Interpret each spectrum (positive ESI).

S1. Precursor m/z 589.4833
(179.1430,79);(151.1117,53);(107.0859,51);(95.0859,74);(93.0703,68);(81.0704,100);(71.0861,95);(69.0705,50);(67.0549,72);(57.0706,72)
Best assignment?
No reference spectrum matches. Formula: undetermined. Small ions: 151.1117 C10H15O+, 107.0859 C8H11+, 95.0859 C7H11+, 93.0703 C7H9+, 81.0704 C6H9+, 71.0861 C5H11+, 69.0705 C5H9+, 67.0549 C5H7+. Elutes at 9.3 min.

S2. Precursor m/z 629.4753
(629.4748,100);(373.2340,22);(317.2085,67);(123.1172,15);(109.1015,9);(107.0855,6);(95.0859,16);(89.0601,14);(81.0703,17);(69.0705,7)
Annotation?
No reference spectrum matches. Formula: undetermined. Small ions: 123.1172 C9H15+, 109.1015 C8H13+, 107.0855 C8H11+, 95.0859 C7H11+, 89.0601 C4H9O2+, 81.0703 C6H9+, 69.0705 C5H9+. Often a marker: 89.0601 (polyethylene glycol unit); isomers are possible. Elutes at 9.3 min.

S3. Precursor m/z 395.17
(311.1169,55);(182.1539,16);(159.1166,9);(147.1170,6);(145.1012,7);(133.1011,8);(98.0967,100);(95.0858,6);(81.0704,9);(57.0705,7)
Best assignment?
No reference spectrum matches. Formula: undetermined. Small ions: 159.1166 C12H15+, 147.1170 C11H15+, 145.1012 C11H13+, 98.0967 C6H12N+, 95.0858 C7H11+, 81.0704 C6H9+. Elutes at 9.3 min.

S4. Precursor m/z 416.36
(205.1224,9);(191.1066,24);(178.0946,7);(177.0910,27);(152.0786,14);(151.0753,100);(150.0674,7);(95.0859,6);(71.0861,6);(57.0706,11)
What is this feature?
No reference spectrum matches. Formula: undetermined. Small ions: 95.0859 C7H11+, 71.0861 C5H11+. Elutes at 9.3 min.

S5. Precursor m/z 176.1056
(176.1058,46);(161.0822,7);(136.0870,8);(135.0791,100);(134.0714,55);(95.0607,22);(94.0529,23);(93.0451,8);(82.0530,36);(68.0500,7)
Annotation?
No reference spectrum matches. Formula: undetermined. Small ions: 161.0822 C8H9N4+, 136.0870 C7H10N3+, 134.0714 C7H8N3+, 68.0500 C4H6N+. Elutes at 9.3 min.

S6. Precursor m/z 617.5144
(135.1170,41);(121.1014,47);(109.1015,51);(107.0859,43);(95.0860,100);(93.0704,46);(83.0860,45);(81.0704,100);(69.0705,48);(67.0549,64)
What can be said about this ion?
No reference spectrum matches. Formula: undetermined. Small ions: 109.1015 C8H13+, 107.0859 C8H11+, 95.0860 C7H11+, 93.0704 C7H9+, 83.0860 C6H11+, 81.0704 C6H9+, 69.0705 C5H9+. Elutes at 9.4 min.

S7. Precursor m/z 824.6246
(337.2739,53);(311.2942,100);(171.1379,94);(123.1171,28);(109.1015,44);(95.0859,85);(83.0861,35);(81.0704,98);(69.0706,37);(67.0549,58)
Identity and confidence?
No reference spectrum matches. Formula: undetermined. Small ions: 171.1379 C10H19O2+, 123.1171 C9H15+, 109.1015 C8H13+, 95.0859 C7H11+, 83.0861 C6H11+, 81.0704 C6H9+, 67.0549 C5H7+. Elutes at 9.4 min.

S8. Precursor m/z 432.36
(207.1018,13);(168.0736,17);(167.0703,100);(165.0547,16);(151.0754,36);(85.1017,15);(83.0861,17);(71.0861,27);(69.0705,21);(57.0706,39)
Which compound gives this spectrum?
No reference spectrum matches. Formula: undetermined. Small ions: 85.1017 C6H13+, 83.0861 C6H11+, 71.0861 C5H11+, 69.0705 C5H9+. Elutes at 9.4 min.

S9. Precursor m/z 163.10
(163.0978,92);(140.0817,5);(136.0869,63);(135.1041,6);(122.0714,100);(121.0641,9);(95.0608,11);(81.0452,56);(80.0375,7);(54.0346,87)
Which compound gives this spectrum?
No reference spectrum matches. Formula: undetermined. Small ions: 95.0608 C5H7N2+, 81.0452 C4H5N2+. Elutes at 9.4 min.

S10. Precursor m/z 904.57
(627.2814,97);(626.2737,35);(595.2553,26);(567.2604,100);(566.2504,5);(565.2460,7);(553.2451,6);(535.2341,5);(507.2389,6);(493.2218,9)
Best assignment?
Best ion formula, uncertain: C55H75N4O7+. What was isolated is the M+1 isotope of that ion. Elutes at 9.4 min.

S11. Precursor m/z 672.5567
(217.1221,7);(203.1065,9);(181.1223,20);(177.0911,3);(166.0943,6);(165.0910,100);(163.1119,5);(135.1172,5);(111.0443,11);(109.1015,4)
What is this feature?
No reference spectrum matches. Formula: undetermined. Small ions: 163.1119 C11H15O+, 111.0443 C6H7O2+. Elutes at 9.4 min.

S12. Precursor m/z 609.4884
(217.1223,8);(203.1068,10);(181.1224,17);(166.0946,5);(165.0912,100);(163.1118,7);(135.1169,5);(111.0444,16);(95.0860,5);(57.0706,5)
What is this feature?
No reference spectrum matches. Formula: undetermined. Small ions: 163.1118 C11H15O+, 111.0444 C6H7O2+, 95.0860 C7H11+. Elutes at 9.4 min.

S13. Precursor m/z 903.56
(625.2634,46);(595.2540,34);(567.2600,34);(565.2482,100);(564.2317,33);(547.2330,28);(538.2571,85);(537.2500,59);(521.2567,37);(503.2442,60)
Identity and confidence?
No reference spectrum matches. Formula: undetermined. Elutes at 9.4 min.

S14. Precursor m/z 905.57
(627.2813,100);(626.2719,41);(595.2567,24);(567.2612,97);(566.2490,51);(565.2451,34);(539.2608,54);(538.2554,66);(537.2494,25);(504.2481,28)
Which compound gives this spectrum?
[M+H]+ of C55H74N4O7; a weak lead is C=Cc1c(C)c2cc3nc(c4c5nc(cc6[nH]c(cc1[nH]2)c(C)c6CC)C(C)=C5C(=O)OC4(O)C(=O)OC)C(CCC(=O)OCC=C(C)CCCC(C)CCCC(C)CCCC(C)C)C3C or something close to it. Class: Tetrapyrroles and derivatives. What was isolated is the M+2 isotope of that ion. Elutes at 9.5 min.

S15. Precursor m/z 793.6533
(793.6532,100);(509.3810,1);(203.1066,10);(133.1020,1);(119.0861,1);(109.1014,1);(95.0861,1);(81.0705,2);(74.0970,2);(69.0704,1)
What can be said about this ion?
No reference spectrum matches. Formula: undetermined. Small ions: 119.0861 C9H11+, 109.1014 C8H13+, 95.0861 C7H11+, 74.0970 C4H12N+, 69.0704 C5H9+. Elutes at 9.5 min.

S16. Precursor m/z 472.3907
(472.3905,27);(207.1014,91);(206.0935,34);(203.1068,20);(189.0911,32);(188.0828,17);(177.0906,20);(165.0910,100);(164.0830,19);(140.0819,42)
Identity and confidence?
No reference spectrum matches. Formula: undetermined. Small ions: 140.0819 C6H10N3O+. Elutes at 9.5 min.

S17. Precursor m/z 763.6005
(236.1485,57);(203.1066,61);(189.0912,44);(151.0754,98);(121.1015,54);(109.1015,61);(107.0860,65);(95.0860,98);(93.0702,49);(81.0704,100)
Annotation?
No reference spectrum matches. Formula: undetermined. Small ions: 109.1015 C8H13+, 107.0860 C8H11+, 95.0860 C7H11+, 93.0702 C7H9+, 81.0704 C6H9+. Elutes at 9.5 min.

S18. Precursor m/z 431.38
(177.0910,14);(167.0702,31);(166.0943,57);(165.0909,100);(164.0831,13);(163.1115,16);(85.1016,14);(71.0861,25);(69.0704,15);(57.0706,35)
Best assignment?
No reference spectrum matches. Formula: undetermined. Small ions: 163.1115 C11H15O+, 85.1016 C6H13+, 71.0861 C5H11+, 69.0704 C5H9+. Elutes at 9.5 min.

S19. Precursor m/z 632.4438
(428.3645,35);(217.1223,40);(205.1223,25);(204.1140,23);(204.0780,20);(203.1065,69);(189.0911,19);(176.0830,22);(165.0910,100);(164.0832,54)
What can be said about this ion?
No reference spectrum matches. Formula: undetermined. Elutes at 9.5 min.

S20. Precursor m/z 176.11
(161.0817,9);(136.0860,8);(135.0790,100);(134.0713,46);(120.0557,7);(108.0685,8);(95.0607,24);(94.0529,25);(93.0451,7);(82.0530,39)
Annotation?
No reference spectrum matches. Formula: undetermined. Elutes at 9.6 min.

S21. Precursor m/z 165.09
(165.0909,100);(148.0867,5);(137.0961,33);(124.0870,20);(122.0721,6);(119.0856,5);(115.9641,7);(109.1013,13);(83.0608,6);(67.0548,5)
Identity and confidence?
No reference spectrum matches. Formula: undetermined. Small ions: 148.0867 C8H10N3+, 137.0961 C9H13O+, 124.0870 C6H10N3+, 119.0856 C9H11+, 109.1013 C8H13+, 67.0548 C5H7+. Elutes at 9.6 min.

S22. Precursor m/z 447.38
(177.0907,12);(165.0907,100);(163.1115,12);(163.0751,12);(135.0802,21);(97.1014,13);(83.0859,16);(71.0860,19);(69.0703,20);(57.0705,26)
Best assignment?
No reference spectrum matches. Formula: undetermined. Small ions: 163.1115 C11H15O+, 135.0802 C9H11O+, 97.1014 C7H13+, 83.0859 C6H11+, 71.0860 C5H11+, 69.0703 C5H9+, 57.0705 C4H9+. Elutes at 9.6 min.

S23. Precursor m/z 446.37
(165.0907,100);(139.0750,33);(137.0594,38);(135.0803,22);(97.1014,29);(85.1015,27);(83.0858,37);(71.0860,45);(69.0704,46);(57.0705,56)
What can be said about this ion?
Best ion formula, uncertain: C29H49O3+. What was isolated is the M+1 isotope of that ion. Elutes at 9.6 min.

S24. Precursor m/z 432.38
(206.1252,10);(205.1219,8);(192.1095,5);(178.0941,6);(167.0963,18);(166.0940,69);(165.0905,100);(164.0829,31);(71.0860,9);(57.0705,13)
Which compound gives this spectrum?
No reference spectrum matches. Formula: undetermined. Small ions: 71.0860 C5H11+, 57.0705 C4H9+. Elutes at 9.6 min.

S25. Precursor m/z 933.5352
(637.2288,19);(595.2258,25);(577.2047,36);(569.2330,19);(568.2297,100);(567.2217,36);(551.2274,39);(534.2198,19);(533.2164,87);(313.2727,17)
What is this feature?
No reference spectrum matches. Formula: undetermined. Elutes at 9.6 min.

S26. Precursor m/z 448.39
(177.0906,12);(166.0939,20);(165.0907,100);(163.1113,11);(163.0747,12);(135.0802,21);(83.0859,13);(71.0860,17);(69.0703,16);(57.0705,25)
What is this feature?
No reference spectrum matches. Formula: undetermined. Small ions: 135.0802 C9H11O+, 83.0859 C6H11+, 71.0860 C5H11+, 69.0703 C5H9+, 57.0705 C4H9+. Elutes at 9.6 min.

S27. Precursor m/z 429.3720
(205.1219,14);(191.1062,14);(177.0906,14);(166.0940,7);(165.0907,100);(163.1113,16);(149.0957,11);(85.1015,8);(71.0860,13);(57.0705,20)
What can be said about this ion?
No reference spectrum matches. Formula: undetermined. Small ions: 85.1015 C6H13+, 71.0860 C5H11+, 57.0705 C4H9+. Elutes at 9.6 min.

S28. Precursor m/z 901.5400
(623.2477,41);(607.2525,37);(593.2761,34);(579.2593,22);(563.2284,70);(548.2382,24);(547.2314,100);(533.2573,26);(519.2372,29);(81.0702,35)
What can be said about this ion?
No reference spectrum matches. Formula: undetermined. Small ions: 81.0702 C6H9+. Elutes at 9.6 min.

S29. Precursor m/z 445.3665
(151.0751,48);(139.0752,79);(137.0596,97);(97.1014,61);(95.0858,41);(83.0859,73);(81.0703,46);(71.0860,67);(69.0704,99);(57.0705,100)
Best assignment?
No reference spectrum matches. Formula: undetermined. Small ions: 97.1014 C7H13+, 95.0858 C7H11+, 83.0859 C6H11+, 81.0703 C6H9+, 71.0860 C5H11+, 69.0704 C5H9+, 57.0705 C4H9+. Elutes at 9.6 min.

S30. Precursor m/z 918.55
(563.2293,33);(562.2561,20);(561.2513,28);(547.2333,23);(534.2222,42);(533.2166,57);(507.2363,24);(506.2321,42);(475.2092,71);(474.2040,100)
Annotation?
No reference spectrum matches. Formula: undetermined. Elutes at 9.7 min.

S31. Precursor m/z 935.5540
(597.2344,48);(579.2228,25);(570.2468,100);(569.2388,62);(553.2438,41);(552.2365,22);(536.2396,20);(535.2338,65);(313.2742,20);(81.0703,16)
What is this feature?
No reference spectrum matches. Formula: undetermined. Small ions: 81.0703 C6H9+. Elutes at 9.7 min.

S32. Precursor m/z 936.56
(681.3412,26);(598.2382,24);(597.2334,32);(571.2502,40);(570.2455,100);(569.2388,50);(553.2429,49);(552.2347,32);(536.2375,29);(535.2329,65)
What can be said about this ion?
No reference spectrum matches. Formula: undetermined. Elutes at 9.7 min.

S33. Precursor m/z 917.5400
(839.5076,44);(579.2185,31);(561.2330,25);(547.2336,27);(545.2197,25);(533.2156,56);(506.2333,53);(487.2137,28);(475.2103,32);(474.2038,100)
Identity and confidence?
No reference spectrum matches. Formula: undetermined. Elutes at 9.7 min.

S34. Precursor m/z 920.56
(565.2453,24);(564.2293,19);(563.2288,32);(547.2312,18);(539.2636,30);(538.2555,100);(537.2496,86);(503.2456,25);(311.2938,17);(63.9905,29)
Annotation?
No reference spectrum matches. Formula: undetermined. Elutes at 9.8 min.

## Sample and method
Source: Euphorbiaceae
MS platform: Q-Exactive Plus
Preparation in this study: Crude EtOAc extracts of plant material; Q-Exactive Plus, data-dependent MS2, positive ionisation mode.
Extract: ethyl acetate
Setting: New Caledonia
Material: plant crude extract
Method: Q-Exactive Plus, ddMS2, positive mode
Dataset: New Caledonian Euphorbiaceae part1
